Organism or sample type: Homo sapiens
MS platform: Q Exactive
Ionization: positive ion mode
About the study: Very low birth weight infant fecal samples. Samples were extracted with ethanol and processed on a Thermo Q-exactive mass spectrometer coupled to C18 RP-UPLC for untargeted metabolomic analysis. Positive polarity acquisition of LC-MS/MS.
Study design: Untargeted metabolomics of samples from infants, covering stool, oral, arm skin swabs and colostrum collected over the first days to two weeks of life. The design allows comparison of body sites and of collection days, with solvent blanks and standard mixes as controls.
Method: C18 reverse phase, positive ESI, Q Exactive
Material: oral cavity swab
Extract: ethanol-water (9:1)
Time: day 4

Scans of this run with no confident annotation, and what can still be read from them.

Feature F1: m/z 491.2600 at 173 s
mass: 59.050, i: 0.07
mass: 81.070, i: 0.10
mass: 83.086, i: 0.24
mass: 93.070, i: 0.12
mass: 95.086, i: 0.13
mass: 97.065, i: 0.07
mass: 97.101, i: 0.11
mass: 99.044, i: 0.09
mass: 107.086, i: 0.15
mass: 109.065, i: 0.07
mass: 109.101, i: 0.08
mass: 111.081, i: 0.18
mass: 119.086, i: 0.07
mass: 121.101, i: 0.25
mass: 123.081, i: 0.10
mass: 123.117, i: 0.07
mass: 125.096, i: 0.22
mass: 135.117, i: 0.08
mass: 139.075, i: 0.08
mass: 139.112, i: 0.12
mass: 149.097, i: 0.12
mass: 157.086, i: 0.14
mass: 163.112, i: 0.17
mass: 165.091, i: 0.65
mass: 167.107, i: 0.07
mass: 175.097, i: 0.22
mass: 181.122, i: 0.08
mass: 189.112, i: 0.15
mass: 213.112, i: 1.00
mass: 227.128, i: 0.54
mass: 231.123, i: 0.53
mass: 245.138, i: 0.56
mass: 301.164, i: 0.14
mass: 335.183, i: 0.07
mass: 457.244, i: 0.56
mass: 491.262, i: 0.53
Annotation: Likely formula C25H40O8 ([M+Na]+, ion C25H40NaO8+). This scan alone may not settle the call. Confidence 0.71.
Assigned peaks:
  m/z 59.050 C3H7O+
  m/z 81.070 C6H9+
  m/z 83.086 C6H11+
  m/z 93.070 C7H9+
  m/z 95.086 C7H11+
  m/z 97.065 C6H9O+
  m/z 97.101 C7H13+
  m/z 99.044 C5H7O2+
  m/z 107.086 C8H11+
  m/z 109.065 C7H9O+
  m/z 109.101 C8H13+
  m/z 111.081 C7H11O+
  m/z 119.086 C9H11+
  m/z 123.117 C9H15+
  m/z 135.117 C10H15+
  m/z 139.075 C8H11O2+
  m/z 139.112 C9H15O+
  m/z 149.097 C10H13O+
  m/z 157.086 C8H13O3+
  m/z 163.112 C11H15O+
  m/z 165.091 C10H13O2+
  m/z 167.107 C10H15O2+
  m/z 175.097 C8H15O4+
  m/z 181.122 C11H17O2+
  m/z 189.112 C9H17O4+
  m/z 213.112 C11H17O4+
  m/z 227.128 C12H19O4+
  m/z 231.123 C11H19O5+
  m/z 245.138 C12H21O5+
  m/z 335.183 C17H28NaO5+
  m/z 491.262 precursor

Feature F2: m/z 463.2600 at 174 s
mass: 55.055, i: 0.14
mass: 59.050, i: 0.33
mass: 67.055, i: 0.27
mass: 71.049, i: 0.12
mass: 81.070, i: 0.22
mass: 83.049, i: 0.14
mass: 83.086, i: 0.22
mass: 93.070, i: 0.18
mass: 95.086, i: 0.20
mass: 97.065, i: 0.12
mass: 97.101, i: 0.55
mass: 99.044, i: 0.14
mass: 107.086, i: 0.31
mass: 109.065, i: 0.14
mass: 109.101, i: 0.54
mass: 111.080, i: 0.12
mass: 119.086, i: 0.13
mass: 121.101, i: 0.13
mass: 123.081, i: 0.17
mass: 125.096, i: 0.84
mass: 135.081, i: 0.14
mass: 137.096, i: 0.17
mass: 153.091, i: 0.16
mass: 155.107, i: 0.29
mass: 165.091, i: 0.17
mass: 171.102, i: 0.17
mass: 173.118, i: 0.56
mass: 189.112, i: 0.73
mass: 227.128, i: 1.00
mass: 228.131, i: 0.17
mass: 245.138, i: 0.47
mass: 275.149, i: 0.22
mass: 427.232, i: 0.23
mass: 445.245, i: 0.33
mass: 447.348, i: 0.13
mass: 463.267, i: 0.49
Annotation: Fragments with one fitting formula: 173.118 C9H17O3+, 171.102 C9H15O3+, 155.107 C9H15O2+, 137.096 C9H13O+, 135.081 C9H11O+, 119.086 C9H11+, 111.080 C7H11O+, 109.101 C8H13+, 109.065 C7H9O+, 107.086 C8H11+, 99.044 C5H7O2+, 97.101 C7H13+, 97.065 C6H9O+, 95.086 C7H11+, 93.070 C7H9+, 83.086 C6H11+, 83.049 C5H7O+, 81.070 C6H9+, 71.049 C4H7O+, 67.055 C5H7+, 59.050 C3H7O+, 55.055 C4H7+. Tentative formulas, best first: C26H40O5P+ 0.09. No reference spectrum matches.

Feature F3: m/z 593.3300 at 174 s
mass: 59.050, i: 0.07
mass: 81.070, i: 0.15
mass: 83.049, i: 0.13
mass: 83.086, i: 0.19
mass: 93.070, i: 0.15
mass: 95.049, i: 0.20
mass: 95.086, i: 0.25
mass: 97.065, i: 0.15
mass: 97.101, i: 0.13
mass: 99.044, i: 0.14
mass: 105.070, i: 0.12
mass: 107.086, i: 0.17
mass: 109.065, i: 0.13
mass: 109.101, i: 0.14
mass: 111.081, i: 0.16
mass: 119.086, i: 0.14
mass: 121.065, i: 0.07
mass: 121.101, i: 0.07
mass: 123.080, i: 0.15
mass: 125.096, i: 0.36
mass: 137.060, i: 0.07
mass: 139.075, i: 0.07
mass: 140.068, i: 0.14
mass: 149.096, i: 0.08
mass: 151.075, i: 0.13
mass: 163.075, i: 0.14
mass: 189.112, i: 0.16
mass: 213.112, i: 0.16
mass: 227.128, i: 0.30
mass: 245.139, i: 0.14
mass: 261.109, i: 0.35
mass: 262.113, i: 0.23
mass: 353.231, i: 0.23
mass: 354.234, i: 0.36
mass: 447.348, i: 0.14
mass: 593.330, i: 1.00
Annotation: Tentative composition C30H50NaO10+. This ion alone may not settle the call. Confidence 0.72.
Assigned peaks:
  m/z 59.050 C3H7O+
  m/z 81.070 C6H9+
  m/z 83.049 C5H7O+
  m/z 83.086 C6H11+
  m/z 93.070 C7H9+
  m/z 95.049 C6H7O+
  m/z 95.086 C7H11+
  m/z 97.065 C6H9O+
  m/z 97.101 C7H13+
  m/z 99.044 C5H7O2+
  m/z 105.070 C8H9+
  m/z 107.086 C8H11+
  m/z 109.065 C7H9O+
  m/z 109.101 C8H13+
  m/z 111.081 C7H11O+
  m/z 119.086 C9H11+
  m/z 121.065 C8H9O+
  m/z 137.060 C8H9O2+
  m/z 139.075 C8H11O2+
  m/z 149.096 C10H13O+
  m/z 151.075 C9H11O2+
  m/z 163.075 C10H11O2+
  m/z 189.112 C9H17O4+
  m/z 213.112 C11H17O4+
  m/z 227.128 C12H19O4+
  m/z 245.139 C12H21O5+
  m/z 261.109 C13H18NaO4+
  m/z 447.348 C28H47O4+
  m/z 593.330 precursor

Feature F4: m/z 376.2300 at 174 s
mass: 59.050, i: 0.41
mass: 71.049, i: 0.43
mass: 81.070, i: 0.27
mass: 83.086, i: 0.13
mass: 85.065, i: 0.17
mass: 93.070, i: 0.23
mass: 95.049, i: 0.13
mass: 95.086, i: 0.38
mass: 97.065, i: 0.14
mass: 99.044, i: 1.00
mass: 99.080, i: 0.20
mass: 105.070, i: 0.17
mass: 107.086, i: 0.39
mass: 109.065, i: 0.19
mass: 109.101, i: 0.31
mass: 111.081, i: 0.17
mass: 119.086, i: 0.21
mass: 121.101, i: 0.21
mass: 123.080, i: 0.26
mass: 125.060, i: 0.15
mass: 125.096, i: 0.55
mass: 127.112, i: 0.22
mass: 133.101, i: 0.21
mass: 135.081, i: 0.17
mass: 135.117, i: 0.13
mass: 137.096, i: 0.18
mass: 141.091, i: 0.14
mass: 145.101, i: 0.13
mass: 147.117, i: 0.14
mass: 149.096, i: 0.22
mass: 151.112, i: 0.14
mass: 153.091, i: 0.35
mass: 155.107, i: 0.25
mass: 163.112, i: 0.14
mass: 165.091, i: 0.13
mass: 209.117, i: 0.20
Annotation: Tentative formulas, best first: C16H35NNaO7+ 0.76; C22H34NO2S+ 0.22. The first would be C16H35NO7 as [M+Na]+. Assuming C16H35NNaO7+: fragment formulas: 165.091 C10H13O2+, 163.112 C11H15O+, 155.107 C9H15O2+, 153.091 C9H13O2+, 151.112 C10H15O+, 149.096 C10H13O+, 147.117 C11H15+, 145.101 C11H13+, 141.091 C8H13O2+, 137.096 C9H13O+, 135.117 C10H15+, 135.081 C9H11O+, 133.101 C10H13+, 127.112 C8H15O+, 125.060 C7H9O2+, 119.086 C9H11+, 111.081 C7H11O+, 109.101 C8H13+, 109.065 C7H9O+, 107.086 C8H11+, 105.070 C8H9+, 99.080 C6H11O+, 99.044 C5H7O2+, 97.065 C6H9O+, 95.086 C7H11+, 95.049 C6H7O+, 93.070 C7H9+, 85.065 C5H9O+, 83.086 C6H11+, 81.070 C6H9+, 71.049 C4H7O+, 59.050 C3H7O+. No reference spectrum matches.

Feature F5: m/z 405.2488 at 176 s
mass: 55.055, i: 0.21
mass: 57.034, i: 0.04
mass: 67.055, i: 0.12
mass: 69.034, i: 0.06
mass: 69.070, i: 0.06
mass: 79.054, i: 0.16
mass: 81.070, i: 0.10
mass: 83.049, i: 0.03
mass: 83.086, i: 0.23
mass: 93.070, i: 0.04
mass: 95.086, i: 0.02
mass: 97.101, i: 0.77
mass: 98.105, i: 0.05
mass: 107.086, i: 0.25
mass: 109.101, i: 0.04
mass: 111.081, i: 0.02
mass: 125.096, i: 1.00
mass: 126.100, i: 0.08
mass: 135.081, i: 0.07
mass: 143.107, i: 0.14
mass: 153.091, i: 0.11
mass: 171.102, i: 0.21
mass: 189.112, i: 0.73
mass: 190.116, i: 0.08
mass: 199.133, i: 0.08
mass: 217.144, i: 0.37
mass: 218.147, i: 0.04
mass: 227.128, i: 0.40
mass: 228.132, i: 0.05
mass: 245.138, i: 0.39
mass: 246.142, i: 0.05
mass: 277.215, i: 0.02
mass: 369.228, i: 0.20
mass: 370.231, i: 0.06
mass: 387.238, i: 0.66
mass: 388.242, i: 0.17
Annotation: Tentative composition C20H37O8+.
Assigned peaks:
  m/z 55.055 C4H7+
  m/z 67.055 C5H7+
  m/z 69.034 C4H5O+
  m/z 69.070 C5H9+
  m/z 79.054 C6H7+
  m/z 81.070 C6H9+
  m/z 83.086 C6H11+
  m/z 97.101 C7H13+
  m/z 107.086 C8H11+
  m/z 135.081 C9H11O+
  m/z 143.107 C8H15O2+
  m/z 153.091 C9H13O2+
  m/z 171.102 C9H15O3+
  m/z 189.112 C9H17O4+
  m/z 199.133 C11H19O3+
  m/z 217.144 C11H21O4+
  m/z 227.128 C12H19O4+
  m/z 245.138 C12H21O5+
  m/z 369.228 C20H33O6+ (loss of 2 H2O)
  m/z 387.238 C20H35O7+ (loss of H2O)

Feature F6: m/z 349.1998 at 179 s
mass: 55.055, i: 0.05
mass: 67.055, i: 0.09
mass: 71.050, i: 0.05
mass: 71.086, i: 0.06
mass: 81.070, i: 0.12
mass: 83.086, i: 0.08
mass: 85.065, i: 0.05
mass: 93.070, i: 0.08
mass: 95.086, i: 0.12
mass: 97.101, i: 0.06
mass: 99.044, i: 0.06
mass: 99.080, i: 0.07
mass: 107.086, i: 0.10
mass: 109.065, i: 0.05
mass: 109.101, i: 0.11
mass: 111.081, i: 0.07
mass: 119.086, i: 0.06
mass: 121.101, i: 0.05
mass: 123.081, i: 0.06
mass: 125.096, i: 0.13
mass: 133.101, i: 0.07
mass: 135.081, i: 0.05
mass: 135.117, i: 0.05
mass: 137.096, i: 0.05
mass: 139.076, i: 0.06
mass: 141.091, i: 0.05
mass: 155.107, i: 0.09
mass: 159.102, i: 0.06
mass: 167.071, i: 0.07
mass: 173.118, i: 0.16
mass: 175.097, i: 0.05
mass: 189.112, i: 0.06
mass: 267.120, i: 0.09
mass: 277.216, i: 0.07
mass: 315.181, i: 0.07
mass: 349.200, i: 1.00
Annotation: Tentative composition C18H30NaO5+. Confidence 0.67.
Assigned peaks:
  m/z 55.055 C4H7+
  m/z 67.055 C5H7+
  m/z 71.050 C4H7O+
  m/z 71.086 C5H11+
  m/z 81.070 C6H9+
  m/z 83.086 C6H11+
  m/z 85.065 C5H9O+
  m/z 93.070 C7H9+
  m/z 95.086 C7H11+
  m/z 97.101 C7H13+
  m/z 99.044 C5H7O2+
  m/z 99.080 C6H11O+
  m/z 107.086 C8H11+
  m/z 109.065 C7H9O+
  m/z 109.101 C8H13+
  m/z 111.081 C7H11O+
  m/z 119.086 C9H11+
  m/z 133.101 C10H13+
  m/z 135.081 C9H11O+
  m/z 135.117 C10H15+
  m/z 137.096 C9H13O+
  m/z 139.076 C8H11O2+
  m/z 141.091 C8H13O2+
  m/z 155.107 C9H15O2+
  m/z 159.102 C8H15O3+
  m/z 167.071 C9H11O3+
  m/z 173.118 C9H17O3+
  m/z 175.097 C8H15O4+
  m/z 189.112 C9H17O4+
  m/z 267.120 C12H20NaO5+ (loss of C6H10)
  m/z 349.200 precursor

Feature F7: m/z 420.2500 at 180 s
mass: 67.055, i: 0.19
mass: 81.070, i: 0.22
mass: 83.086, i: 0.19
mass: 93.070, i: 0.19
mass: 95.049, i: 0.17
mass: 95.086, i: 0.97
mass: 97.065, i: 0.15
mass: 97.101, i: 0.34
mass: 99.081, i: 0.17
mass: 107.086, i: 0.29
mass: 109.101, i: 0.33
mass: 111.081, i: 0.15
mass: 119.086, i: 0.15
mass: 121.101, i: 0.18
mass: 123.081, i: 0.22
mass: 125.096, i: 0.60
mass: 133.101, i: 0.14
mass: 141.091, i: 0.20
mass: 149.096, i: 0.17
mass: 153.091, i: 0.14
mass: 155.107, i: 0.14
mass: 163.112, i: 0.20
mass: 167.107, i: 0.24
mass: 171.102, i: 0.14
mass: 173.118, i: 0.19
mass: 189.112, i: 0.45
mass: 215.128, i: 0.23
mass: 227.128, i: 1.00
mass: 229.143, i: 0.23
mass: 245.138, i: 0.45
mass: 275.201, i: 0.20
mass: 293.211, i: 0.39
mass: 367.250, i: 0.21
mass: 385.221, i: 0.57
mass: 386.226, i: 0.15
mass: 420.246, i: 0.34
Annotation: Fragments with one fitting formula: 173.118 C9H17O3+, 171.102 C9H15O3+, 163.112 C11H15O+, 155.107 C9H15O2+, 149.096 C10H13O+, 141.091 C8H13O2+, 133.101 C10H13+, 119.086 C9H11+, 111.081 C7H11O+, 109.101 C8H13+, 107.086 C8H11+, 99.081 C6H11O+, 97.101 C7H13+, 97.065 C6H9O+, 95.086 C7H11+, 95.049 C6H7O+, 93.070 C7H9+, 83.086 C6H11+, 81.070 C6H9+, 67.055 C5H7+. Tentative formulas, best first: C20H39NO6P+ 0.21; C22H34N3O5+ 0.21. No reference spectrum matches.

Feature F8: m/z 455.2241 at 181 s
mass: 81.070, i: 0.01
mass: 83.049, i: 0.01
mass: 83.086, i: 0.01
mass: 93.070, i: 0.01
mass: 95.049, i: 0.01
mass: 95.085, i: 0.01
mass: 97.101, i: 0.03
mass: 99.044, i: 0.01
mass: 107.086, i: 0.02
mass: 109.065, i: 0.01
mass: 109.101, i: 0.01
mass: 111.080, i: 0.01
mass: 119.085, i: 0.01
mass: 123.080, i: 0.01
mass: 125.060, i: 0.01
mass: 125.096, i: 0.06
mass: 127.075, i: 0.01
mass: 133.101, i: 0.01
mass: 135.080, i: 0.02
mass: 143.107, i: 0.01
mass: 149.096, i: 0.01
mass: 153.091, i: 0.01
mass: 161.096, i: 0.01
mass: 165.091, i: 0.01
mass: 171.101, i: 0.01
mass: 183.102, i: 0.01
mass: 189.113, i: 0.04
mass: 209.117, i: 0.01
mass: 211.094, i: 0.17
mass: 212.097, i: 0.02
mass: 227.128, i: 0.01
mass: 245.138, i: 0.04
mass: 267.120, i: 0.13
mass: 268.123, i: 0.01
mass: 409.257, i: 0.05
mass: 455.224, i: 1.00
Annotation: Tentative composition C21H36NaO9+.
Assigned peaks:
  m/z 81.070 C6H9+
  m/z 83.049 C5H7O+
  m/z 83.086 C6H11+
  m/z 93.070 C7H9+
  m/z 95.049 C6H7O+
  m/z 95.085 C7H11+
  m/z 97.101 C7H13+
  m/z 99.044 C5H7O2+
  m/z 107.086 C8H11+
  m/z 109.065 C7H9O+
  m/z 109.101 C8H13+
  m/z 111.080 C7H11O+
  m/z 119.085 C9H11+
  m/z 125.060 C7H9O2+
  m/z 127.075 C7H11O2+
  m/z 133.101 C10H13+
  m/z 135.080 C9H11O+
  m/z 143.107 C8H15O2+
  m/z 149.096 C10H13O+
  m/z 153.091 C9H13O2+
  m/z 161.096 C11H13O+
  m/z 165.091 C10H13O2+
  m/z 171.101 C9H15O3+
  m/z 183.102 C10H15O3+
  m/z 189.113 C9H17O4+
  m/z 209.117 C12H17O3+
  m/z 211.094 C9H16NaO4+
  m/z 227.128 C12H19O4+
  m/z 245.138 C12H21O5+
  m/z 267.120 C12H20NaO5+
  m/z 455.224 precursor
